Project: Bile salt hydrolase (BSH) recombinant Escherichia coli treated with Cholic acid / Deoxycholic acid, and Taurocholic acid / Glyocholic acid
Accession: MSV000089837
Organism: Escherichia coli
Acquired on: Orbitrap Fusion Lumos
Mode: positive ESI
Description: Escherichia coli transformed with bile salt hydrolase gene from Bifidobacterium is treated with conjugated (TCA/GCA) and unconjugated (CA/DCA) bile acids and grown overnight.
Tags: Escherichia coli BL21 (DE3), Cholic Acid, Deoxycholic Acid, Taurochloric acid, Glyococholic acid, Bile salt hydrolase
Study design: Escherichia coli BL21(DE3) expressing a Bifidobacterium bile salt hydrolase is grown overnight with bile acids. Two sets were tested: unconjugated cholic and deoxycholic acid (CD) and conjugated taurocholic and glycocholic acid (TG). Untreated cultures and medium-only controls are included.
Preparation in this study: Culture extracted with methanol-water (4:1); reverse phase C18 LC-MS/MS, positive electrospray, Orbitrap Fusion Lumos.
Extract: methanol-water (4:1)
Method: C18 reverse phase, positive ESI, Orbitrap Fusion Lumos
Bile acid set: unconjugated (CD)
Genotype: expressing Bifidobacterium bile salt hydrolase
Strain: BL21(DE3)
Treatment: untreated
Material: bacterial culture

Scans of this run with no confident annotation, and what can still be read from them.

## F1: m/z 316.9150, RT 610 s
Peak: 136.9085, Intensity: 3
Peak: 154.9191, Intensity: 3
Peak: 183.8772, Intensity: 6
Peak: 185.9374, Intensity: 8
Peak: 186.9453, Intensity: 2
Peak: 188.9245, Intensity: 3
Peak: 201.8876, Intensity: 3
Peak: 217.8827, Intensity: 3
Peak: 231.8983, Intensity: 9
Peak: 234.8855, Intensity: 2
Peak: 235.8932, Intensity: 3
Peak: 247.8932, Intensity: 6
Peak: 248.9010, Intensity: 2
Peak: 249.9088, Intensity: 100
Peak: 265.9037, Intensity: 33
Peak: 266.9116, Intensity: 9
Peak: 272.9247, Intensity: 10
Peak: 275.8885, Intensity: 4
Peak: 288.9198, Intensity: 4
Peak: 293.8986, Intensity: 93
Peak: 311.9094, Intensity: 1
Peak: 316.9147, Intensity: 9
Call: Likely inorganic or metal-containing ion.

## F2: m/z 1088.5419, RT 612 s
Peak: 141.1021, Intensity: 9 "C7H13N2O+"
Peak: 148.0650, Intensity: 4
Peak: 148.0701, Intensity: 5
Peak: 148.0754, Intensity: 7
Peak: 148.0810, Intensity: 9
Peak: 148.0866, Intensity: 6
Peak: 148.0921, Intensity: 4
Peak: 211.1077, Intensity: 30 "C10H15N2O3+"
Peak: 233.1284, Intensity: 21 "C13H17N2O2+"
Peak: 261.1232, Intensity: 16 "C14H17N2O3+"
Peak: 279.1335, Intensity: 5 "C14H19N2O4+"
Peak: 325.1506, Intensity: 20 "C14H21N4O5+"
Peak: 342.1773, Intensity: 14
Peak: 376.1869, Intensity: 34
Peak: 436.1826, Intensity: 15
Peak: 453.2093, Intensity: 48
Peak: 489.2703, Intensity: 8
Peak: 538.2300, Intensity: 6
Peak: 555.2565, Intensity: 6
Peak: 572.2816, Intensity: 8
Peak: 600.2776, Intensity: 100
Peak: 713.3613, Intensity: 73
Call: Likely formula C53H73N11O14 ([M+H]+, ion C53H74N11O14+).

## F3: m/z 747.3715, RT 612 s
Peak: 86.0963, Intensity: 16 "C5H12N+"
Peak: 116.0705, Intensity: 11 "C5H10NO2+"
Peak: 136.0756, Intensity: 12 "C8H10NO+"
Peak: 137.0789, Intensity: 7
Peak: 233.1284, Intensity: 100 "C13H17N2O2+"
Peak: 234.1318, Intensity: 70
Peak: 235.1346, Intensity: 17
Peak: 245.1128, Intensity: 7 "C10H17N2O5+"
Peak: 261.1233, Intensity: 37 "C14H17N2O3+"
Peak: 262.1267, Intensity: 35
Peak: 263.1292, Intensity: 10
Peak: 280.1372, Intensity: 6
Peak: 376.1870, Intensity: 46 "C19H26N3O5+"
Peak: 377.1901, Intensity: 53 "C28H25O+"
Peak: 378.1929, Intensity: 32 "C21H24N5O2+"
Peak: 469.2450, Intensity: 15 "C25H33N4O5+"
Peak: 470.2482, Intensity: 24
Peak: 471.2506, Intensity: 27 "C27H31N6O2+"
Peak: 605.3164, Intensity: 14 "C30H45N4O9+ (loss of C9H6N2)"
Peak: 606.3198, Intensity: 42
Peak: 633.3116, Intensity: 15
Peak: 634.3145, Intensity: 55
Call: Likely formula C39H50N6O9 ([M+H]+, ion C39H51N6O9+).
